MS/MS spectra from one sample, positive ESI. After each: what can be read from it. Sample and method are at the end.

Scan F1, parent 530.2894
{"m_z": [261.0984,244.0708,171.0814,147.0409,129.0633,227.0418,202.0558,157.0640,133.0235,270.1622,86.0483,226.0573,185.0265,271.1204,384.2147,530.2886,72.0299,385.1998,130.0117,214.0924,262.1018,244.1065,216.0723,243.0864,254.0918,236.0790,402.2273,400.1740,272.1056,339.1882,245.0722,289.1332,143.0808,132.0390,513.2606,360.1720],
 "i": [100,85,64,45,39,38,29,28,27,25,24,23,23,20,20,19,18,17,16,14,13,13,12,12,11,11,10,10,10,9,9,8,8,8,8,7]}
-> Formula: undetermined. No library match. Observed at 1.4 min.

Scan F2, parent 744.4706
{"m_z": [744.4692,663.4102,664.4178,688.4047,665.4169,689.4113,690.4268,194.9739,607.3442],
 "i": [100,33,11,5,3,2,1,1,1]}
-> Precursor loses C4H8 to 688.4047. Formula candidates: C42H66NO10+ (88% of fragment height). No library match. Observed at 6.7 min.

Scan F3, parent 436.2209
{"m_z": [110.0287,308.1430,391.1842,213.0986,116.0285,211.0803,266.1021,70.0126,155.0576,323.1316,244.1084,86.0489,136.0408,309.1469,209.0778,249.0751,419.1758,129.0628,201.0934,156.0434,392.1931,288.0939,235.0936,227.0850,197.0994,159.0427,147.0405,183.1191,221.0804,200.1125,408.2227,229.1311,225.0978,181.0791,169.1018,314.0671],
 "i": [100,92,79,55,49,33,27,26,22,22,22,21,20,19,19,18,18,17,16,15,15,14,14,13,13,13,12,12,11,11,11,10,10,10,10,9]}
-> Precursor loses CO to 408.2227. Low-mass fragments fit 169.1018 C13H13+. Formula: undetermined. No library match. Observed at 1.3 min.

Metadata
Source: Xenorhabdus hominickii
Mass spectrometer: impact HD
Extract: methanol
Medium: DSMZ medium 535
Strain: DSM 17903
Setting: growth temperature 30 C
Study: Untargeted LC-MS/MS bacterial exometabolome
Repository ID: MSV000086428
